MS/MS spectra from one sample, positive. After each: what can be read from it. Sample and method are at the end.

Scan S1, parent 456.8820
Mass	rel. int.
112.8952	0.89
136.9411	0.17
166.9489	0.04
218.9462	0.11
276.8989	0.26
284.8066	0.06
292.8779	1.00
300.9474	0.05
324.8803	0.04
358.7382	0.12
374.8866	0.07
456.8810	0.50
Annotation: Reads as inorganic or metal-containing ion. (p = 0.80). RT 0.4 min.

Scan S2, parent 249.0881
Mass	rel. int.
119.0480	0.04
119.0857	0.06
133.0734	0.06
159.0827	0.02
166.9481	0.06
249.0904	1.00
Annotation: Tentative composition C12H18KO3+. This ion alone may not settle the call. RT 0.5 min.

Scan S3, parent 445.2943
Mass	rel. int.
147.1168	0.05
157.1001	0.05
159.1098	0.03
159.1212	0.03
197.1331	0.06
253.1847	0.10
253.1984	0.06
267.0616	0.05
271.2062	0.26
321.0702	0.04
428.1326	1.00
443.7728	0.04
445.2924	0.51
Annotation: Ion formula C27H41O5+; adduct and structure open. This scan alone may not settle the call. RT 0.6 min.

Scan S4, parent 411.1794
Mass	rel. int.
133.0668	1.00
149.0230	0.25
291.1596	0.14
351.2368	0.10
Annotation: Tentative composition C24H27O6+. This scan alone may not settle the call. Much of the strong signal is not assigned to this ion. RT 1.2 min.

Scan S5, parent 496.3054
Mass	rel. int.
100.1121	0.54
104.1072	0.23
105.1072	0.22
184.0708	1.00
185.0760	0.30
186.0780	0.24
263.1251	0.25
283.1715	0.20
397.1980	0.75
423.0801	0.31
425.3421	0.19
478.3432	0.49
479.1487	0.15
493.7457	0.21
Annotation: By mass alone: 104.1072 C5H14NO+, 100.1121 C6H14N+. Possible markers: 104.1072 (choline). RT 1.2 min.

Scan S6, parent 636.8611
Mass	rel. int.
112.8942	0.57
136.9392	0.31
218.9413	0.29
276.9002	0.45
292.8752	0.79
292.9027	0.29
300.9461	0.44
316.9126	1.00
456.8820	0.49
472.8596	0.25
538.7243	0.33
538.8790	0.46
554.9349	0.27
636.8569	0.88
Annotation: Reads as inorganic or metal-containing ion. This scan alone may not settle the call. (p = 0.78). RT 0.4 min.

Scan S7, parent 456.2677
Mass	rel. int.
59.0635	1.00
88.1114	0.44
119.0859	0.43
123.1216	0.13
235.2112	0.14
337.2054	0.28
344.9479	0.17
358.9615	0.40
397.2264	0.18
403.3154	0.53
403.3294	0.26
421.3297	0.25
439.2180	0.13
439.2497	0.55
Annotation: By mass alone: 119.0859 C9H11+, 88.1114 C5H14N+. RT 1.0 min.

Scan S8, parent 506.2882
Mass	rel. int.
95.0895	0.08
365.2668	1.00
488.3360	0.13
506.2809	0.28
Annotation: Tentative composition C24H45NO8P+. Class: Glycerophospholipids. (p = 0.72). RT 1.5 min.
Fragment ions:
365.2668 C22H37O4+ (loss of C2H8NO4P)

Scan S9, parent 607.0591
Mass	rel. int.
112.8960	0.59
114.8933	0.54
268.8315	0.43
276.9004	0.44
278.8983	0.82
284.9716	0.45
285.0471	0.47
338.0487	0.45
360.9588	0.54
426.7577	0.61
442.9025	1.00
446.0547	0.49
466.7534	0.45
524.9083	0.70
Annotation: Reads as inorganic or metal-containing ion. This scan alone may not settle the call. (p = 0.78). RT 0.4 min.

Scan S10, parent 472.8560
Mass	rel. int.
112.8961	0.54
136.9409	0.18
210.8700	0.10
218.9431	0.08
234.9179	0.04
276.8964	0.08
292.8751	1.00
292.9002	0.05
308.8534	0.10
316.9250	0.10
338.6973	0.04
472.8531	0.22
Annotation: Reads as inorganic or metal-containing ion. (p = 0.80). RT 0.4 min.

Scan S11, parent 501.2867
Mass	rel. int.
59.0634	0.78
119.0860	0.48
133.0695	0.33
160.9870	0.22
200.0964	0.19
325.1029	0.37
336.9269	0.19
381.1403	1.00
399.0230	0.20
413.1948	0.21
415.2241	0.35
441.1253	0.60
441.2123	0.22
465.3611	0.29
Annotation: By mass alone: 119.0860 C9H11+. RT 1.0 min.

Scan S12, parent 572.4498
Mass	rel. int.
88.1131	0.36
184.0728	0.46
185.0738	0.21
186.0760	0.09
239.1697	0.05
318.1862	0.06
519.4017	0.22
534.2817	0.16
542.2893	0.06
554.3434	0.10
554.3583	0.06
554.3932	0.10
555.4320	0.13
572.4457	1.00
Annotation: By mass alone: 88.1131 C5H14N+. RT 1.6 min.

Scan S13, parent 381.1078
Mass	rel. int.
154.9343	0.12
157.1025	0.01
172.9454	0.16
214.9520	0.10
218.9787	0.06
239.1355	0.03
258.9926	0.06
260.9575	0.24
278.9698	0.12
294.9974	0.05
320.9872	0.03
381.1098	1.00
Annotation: Tentative composition C20H22KO5+. This ion alone may not settle the call. RT 1.0 min.

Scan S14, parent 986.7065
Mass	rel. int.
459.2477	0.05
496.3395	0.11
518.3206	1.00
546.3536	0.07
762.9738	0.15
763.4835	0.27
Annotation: Likely formula C27H48O7 ([2M+NH4]+, ion C54H100NO14+). This ion alone may not settle the call. (p = 0.78). RT 1.6 min.
Fragment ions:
763.4835 C39H71O14+
518.3206 C22H48NO12+

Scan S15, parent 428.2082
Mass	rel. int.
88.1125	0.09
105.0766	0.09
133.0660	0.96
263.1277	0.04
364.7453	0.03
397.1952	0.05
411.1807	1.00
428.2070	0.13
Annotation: By mass alone: 88.1125 C5H14N+. RT 1.2 min.

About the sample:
Source: Homo sapiens
Clinical group: metabolic syndrome
Time: visit 1
Material: plasma
Data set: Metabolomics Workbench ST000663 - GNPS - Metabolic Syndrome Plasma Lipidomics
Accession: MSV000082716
